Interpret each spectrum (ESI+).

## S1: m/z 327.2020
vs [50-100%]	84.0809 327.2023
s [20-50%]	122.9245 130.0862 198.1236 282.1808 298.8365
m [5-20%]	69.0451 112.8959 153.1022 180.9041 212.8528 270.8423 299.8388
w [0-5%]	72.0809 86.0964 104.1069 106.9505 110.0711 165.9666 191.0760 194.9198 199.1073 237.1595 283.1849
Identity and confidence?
Mass differences fit CH3NO to 282.1808. Fragments with one fitting formula: 153.1022 C8H13N2O+, 130.0862 C6H12NO2+, 104.1069 C5H14NO+, 86.0964 C5H12N+, 84.0809 C5H10N+, 69.0451 C3H5N2+. Often a marker: 84.0809 (lysine or pipecolate immonium); isomers are possible. No formula scored well. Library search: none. Eluted at 0.2 min.

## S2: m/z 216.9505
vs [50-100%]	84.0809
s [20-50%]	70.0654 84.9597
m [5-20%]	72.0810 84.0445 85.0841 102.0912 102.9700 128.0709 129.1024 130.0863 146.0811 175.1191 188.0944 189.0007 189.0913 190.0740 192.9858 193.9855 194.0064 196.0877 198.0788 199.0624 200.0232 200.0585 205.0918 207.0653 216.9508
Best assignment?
No formula scored well. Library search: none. Eluted at 0.2 min.

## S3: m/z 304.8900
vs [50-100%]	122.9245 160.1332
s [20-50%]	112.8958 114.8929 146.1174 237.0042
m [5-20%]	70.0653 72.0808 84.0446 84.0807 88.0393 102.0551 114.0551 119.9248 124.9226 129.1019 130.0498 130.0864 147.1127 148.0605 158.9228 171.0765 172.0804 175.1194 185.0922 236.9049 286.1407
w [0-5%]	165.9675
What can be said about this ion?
Fragments with one fitting formula: 102.0551 C4H8NO2+, 88.0393 C3H6NO2+, 84.0807 C5H10N+, 84.0446 C4H6NO+, 72.0808 C4H10N+, 70.0653 C4H8N+. Often a marker: 84.0807 (lysine or pipecolate immonium); isomers are possible. No formula scored well. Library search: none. Eluted at 0.3 min.

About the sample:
Source: Homo sapiens
Instrument: Q Exactive
Preparation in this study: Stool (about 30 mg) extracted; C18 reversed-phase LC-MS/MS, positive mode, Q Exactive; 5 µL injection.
Clinical group: inflammatory bowel disease
Material: feces
Method: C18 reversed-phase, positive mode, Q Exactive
Project: SEED - Hyperbaric
